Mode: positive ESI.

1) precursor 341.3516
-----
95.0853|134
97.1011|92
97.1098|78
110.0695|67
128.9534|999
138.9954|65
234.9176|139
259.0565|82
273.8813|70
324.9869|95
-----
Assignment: Low-mass fragments fit 97.1011 C7H13+, 95.0853 C7H11+. No confident formula. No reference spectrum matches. Elutes at 28.3 min.

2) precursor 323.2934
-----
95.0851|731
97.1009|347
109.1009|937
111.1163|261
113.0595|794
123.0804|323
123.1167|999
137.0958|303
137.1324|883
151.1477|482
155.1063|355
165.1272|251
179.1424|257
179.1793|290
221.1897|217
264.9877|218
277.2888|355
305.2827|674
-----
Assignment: Losses from the precursor: H2O to 305.2827, CH2O2 to 277.2888. Main product ions: 305.2827 C21H37O+, 137.1324 C10H17+, 123.1167 C9H15+, 113.0595 C6H9O2+, 109.1009 C8H13+, 95.0851 C7H11+. Ion C21H39O2+, likely [M+H]+ of C21H38O2; structure open. Elutes at 28.5 min.
Chance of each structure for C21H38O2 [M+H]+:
3-Hexadecyl-5-methylfuran-2(5H)-one, CCCCCCCCCCCCCCCCC1=CC(C)OC1=O: 16%
other: 84%

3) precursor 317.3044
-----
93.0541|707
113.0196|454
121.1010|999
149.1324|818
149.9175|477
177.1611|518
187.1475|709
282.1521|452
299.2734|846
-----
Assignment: Fragment formulas: 149.1324 C11H17+, 121.1010 C9H13+. Ion C19H41O3+, likely [M+H]+ of C19H40O3; structure open. Elutes at 28.6 min.

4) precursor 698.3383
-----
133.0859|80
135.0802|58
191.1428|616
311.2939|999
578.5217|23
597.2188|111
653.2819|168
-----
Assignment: Losses from the precursor: C2H7N to 653.2819. Low-mass fragments fit 135.0802 C9H11O+, 133.0859 C6H13O3+. Formula candidates: C34H52NO14+, score 0.23. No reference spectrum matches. Elutes at 28.7 min.

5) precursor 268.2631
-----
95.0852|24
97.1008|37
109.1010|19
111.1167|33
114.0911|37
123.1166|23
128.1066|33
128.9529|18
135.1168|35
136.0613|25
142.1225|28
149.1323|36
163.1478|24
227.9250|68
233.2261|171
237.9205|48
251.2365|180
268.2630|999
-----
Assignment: Losses from the precursor: NH3 to 251.2365, H2O + NH3 to 233.2261. Fragment formulas: 251.2365 C17H31O+, 233.2261 C17H29+, 114.0911 C6H12NO+, 97.1008 C7H13+. Probably FA 17:1 amide, C17H33NO, as [M+H]+. Elutes at 28.8 min.

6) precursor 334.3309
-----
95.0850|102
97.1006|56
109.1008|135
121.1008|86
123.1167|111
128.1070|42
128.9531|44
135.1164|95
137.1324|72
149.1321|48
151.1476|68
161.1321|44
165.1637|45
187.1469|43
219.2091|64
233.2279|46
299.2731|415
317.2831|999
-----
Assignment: Low-mass fragments fit 123.1167 C9H15+, 121.1008 C9H13+, 109.1008 C8H13+, 97.1006 C7H13+, 95.0850 C7H11+. No confident formula. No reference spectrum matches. Elutes at 28.9 min.

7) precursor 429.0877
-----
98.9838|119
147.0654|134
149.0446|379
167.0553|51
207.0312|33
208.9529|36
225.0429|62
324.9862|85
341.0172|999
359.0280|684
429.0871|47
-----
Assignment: Reads as siloxane background ion. Elutes at 28.9 min.

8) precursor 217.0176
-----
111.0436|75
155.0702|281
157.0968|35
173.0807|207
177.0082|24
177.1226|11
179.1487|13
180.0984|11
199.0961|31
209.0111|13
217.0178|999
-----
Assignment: No confident formula. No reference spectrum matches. Elutes at 29.0 min.

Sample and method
Organism or sample type: Homo sapiens
Instrument: LTQ Orbitrap Velos
Preparation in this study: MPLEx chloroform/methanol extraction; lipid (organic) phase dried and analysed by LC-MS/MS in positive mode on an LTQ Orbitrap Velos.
Run details: time: 3 hours; treatment: MERS-CoV expressing RFP infection; method: lipidomics, positive mode; material: Calu-3 2B4 cells
Title: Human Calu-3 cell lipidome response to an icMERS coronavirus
